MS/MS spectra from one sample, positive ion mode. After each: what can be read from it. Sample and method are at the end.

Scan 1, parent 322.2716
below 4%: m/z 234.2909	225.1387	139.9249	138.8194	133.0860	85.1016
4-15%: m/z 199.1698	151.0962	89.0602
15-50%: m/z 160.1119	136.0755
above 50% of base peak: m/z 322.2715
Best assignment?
The ion is C18H37NNaO2+. Another ion of the same compound would help confirm this. Observed at 1.9 min.

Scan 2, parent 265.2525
4-15%: m/z 191.1794 [C14H23+]	177.0911	165.1638 [C12H21+]	151.1478 [C11H19+]	149.0234	137.1325 [C10H17+]	125.1325 [C9H17+]	125.0960 [C8H13O+]	111.0809 [C7H11O+]	97.0652 [C6H9O+]	85.1018 [C6H13+]	79.0549 [C6H7+]
15-50%: m/z 177.1634 [C13H21+]	163.1479 [C12H19+]	149.1324 [C11H17+]	123.1169 [C9H15+]	121.1013 [C9H13+]	111.1171 [C8H15+]	109.1015 [C8H13+]	107.0859 [C8H11+]	93.0704 [C7H9+]
above 50% of base peak: m/z 265.2521 [C18H33O+ precursor]	247.2418	135.1167 [C10H15+]	97.1016 [C7H13+]	95.0860 [C7H11+]	83.0862 [C6H11+]	81.0706 [C6H9+]
Identity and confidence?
The ion is C18H33O+. (p = 1.00). Observed at 1.9 min.

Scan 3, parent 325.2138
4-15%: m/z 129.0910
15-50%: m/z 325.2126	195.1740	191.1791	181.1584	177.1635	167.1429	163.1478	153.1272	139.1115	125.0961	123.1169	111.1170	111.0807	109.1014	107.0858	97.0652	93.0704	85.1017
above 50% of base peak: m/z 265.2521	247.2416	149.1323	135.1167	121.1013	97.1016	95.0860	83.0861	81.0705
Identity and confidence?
By mass alone: 129.0910 C7H13O2+, 125.0961 C8H13O+, 123.1169 C9H15+, 121.1013 C9H13+, 111.1170 C8H15+, 111.0807 C7H11O+, 109.1014 C8H13+, 107.0858 C8H11+, 97.1016 C7H13+, 97.0652 C6H9O+, 95.0860 C7H11+, 93.0704 C7H9+, 85.1017 C6H13+, 83.0861 C6H11+, 81.0705 C6H9+. Observed at 1.9 min.

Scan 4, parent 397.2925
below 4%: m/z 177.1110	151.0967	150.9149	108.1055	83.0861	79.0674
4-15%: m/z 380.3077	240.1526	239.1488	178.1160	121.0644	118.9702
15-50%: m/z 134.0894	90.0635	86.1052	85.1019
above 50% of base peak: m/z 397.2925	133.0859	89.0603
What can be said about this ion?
By mass alone: 133.0859 C6H13O3+, 89.0603 C4H9O2+, 85.1019 C6H13+. Observed at 2.0 min.

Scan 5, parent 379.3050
below 4%: m/z 371.2455	220.9189	164.9210	163.1482	163.1354	154.9727
4-15%: m/z 177.1128 [C8H17O4+]	151.0961 [C6H15O4+]	83.0861 [C6H11+]
15-50%: m/z 133.0859 [C6H13O3+]	85.1017 [C6H13+]
above 50% of base peak: m/z 89.0602 [C4H9O2+]
What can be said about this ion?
[M+H]+ of C20H42O6; a weak lead is 2-[2-[2-[2-(2-decoxyethoxy)ethoxy]ethoxy]ethoxy]ethanol, CCCCCCCCCCOCCOCCOCCOCCOCCO or something close to it. Likely class: Organooxygen compounds. (p = 0.51). Observed at 2.0 min.
Possible structures for C20H42O6 [M+H]+ (probability): 2-[2-[2-[2-(2-decoxyethoxy)ethoxy]ethoxy]ethoxy]ethanol, CCCCCCCCCCOCCOCCOCCOCCOCCO 0.37 | CCCCCCC(C)CCOCCOCCOCCOCCOCCO 0.06 | other 0.57

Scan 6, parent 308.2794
below 4%: m/z 141.1636	83.0861
4-15%: m/z 107.0705 [C4H11O3+]	99.1171 [C7H15+]
15-50%: m/z 291.2521	133.0858
above 50% of base peak: m/z 151.0964 [C6H15O4+]	89.0603	85.1018 [C6H13+]
Annotation?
[M+NH4]+ of C16H34O4; a weak lead is 2-[2-(2-decoxyethoxy)ethoxy]ethanol, CCCCCCCCCCOCCOCCOCCO or something close to it. Likely class: Organooxygen compounds. (p = 0.52). Observed at 2.0 min.
Possible structures for C16H34O4 [M+NH4]+ (probability): 2-[2-(2-decoxyethoxy)ethoxy]ethanol, CCCCCCCCCCOCCOCCOCCO 0.44 | 2-[2-[2-(8-methylnonoxy)ethoxy]ethoxy]ethanol, CC(C)CCCCCCCOCCOCCOCCO 0.11 | other 0.45

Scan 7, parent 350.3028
below 4%: m/z 189.1353	81.0203
4-15%: m/z 309.2039	227.2009 [C14H27O2+]	96.9429	89.0603	87.0447 [C4H7O2+]	80.9485
above 50% of base peak: m/z 350.3026 [C20H41NNaO2+ precursor]
Which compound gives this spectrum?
Likely NAE 18:0, CCCCCCCCCCCCCCCCCC(=O)NCCO or a close isomer (C20H41NO2, [M+Na]+). Another ion of the same compound would help confirm this. (p = 0.70). Observed at 2.0 min.

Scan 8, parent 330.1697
below 4%: m/z 143.0855	135.0806	130.0219	126.9282	120.9571	118.1033	118.0950	115.0547
4-15%: m/z 177.0912 [C11H13O2+]	171.0791	147.0802 [C10H11O+]	131.0491 [C9H7O+]	129.0183 [C5H5O4+]	119.0490 [C8H7O+]	91.0545 [C7H7+]
15-50%: m/z 189.0914 [C12H13O2+]	159.0800 [C11H11O+]	145.0646 [C10H9O+]	121.0649 [C8H9O+]	107.0495 [C7H7O+]	105.0702 [C8H9+]	98.9846
above 50% of base peak: m/z 163.0750 [C10H11O2+]	133.0648 [C9H9O+]
Best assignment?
[M+NH4]+ of C19H20O4; a weak lead is c1cc(OCC2CO2)ccc1Cc1ccc(OCC2CO2)cc1 or something close to it. Likely class: Benzene and substituted derivatives. (p = 0.57). Observed at 2.0 min.
Possible structures for C19H20O4 [M+NH4]+ (probability): c1cc(OCC2CO2)ccc1Cc1ccc(OCC2CO2)cc1 0.15 | c1ccc(OCC2CO2)c(Cc2ccccc2OCC2CO2)c1 0.12 | c1ccc(OCC2CO2)c(Cc2ccc(OCC3CO3)cc2)c1 0.07 | other 0.66

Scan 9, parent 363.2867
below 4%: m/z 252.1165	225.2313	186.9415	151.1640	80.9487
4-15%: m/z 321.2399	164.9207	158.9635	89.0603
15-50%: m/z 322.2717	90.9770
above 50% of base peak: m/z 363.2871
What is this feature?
The ion is C21H40NaO3+. Another ion of the same compound would help confirm this. Observed at 2.0 min.

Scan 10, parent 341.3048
4-15%: m/z 281.2467	189.1629	165.1278 [C11H17O+]	161.1320	155.1430 [C10H19O+]	149.1323 [C11H17+]	141.1277 [C9H17O+]	135.1163 [C10H15+]	119.0858 [C9H11+]	92.1043	80.9482
15-50%: m/z 263.2361	253.2519	245.2264 [C18H29+]	163.1477 [C12H19+]	147.1162	137.1322 [C10H17+]	123.1168 [C9H15+]	111.1172 [C8H15+]	109.1015 [C8H13+]	107.0856 [C8H11+]	81.0708 [C6H9+]
above 50% of base peak: m/z 299.2579	113.0963 [C7H13O+]	97.1017 [C7H13+]	95.0862 [C7H11+]	85.1019 [C6H13+]	83.0863 [C6H11+]
Identity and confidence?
C21H41O3+; most likely C21H40O3 as [M+H]+. No structure assigned. (p = 0.82). Observed at 2.0 min.

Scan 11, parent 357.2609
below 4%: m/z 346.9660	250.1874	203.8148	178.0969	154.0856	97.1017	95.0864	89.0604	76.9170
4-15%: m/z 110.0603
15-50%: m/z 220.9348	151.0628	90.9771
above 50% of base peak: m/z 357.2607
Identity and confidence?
The ion is C18H38NaO5+. Another ion of the same compound would help confirm this. Observed at 2.0 min.

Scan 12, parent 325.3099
4-15%: m/z 129.0910 [C7H13O2+]	115.0756 [C6H11O2+]
15-50%: m/z 195.1743 [C13H23O+]	191.1793	181.1583	177.1636 [C13H21+]	167.1430 [C11H19O+]	163.1479 [C12H19+]	153.1272 [C10H17O+]	139.1116 [C9H15O+]	125.0961 [C8H13O+]	123.1169 [C9H15+]	111.1171 [C8H15+]	111.0807 [C7H11O+]	109.1015 [C8H13+]	107.0859 [C8H11+]	97.0653 [C6H9O+]	93.0705 [C7H9+]	81.0705 [C6H9+]
above 50% of base peak: m/z 265.2523	247.2417	149.1324 [C11H17+]	135.1167 [C10H15+]	121.1013 [C9H13+]	97.1017 [C7H13+]	95.0860 [C7H11+]	85.1018 [C6H13+]	83.0862 [C6H11+]
What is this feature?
The ion is C21H41O2+. (p = 1.00). Observed at 2.0 min.

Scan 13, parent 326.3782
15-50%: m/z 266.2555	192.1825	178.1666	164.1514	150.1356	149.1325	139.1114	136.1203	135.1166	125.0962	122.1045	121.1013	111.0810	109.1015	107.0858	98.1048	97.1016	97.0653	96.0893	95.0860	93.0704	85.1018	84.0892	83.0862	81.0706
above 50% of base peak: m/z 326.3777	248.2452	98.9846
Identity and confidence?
Tentative composition C22H48N+. This spectrum alone may not be enough to confirm it. Some main peaks are unassigned, so the spectrum may be mixed. Observed at 2.1 min.

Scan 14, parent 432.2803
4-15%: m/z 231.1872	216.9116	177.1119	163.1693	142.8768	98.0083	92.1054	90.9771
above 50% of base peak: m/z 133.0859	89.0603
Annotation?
By mass alone: 133.0859 C6H13O3+, 89.0603 C4H9O2+. Observed at 2.1 min.

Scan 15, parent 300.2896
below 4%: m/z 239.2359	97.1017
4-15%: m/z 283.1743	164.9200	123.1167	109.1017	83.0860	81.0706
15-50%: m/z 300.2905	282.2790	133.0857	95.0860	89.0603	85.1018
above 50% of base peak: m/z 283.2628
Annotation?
The ion is C18H38NO2+. Observed at 2.1 min.

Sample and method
Source: Homo sapiens
Instrument: Exactive (Thermo Scientific)
Preparation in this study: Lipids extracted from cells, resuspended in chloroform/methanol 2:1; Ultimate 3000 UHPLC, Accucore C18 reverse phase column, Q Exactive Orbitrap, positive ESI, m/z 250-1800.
Treatment: untreated control
Strain: HepG2
Extract: chloroform/methanol
Material: hepatoma cells
Data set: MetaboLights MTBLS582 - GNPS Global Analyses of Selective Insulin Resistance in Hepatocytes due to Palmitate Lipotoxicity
Tags: Homo sapiens
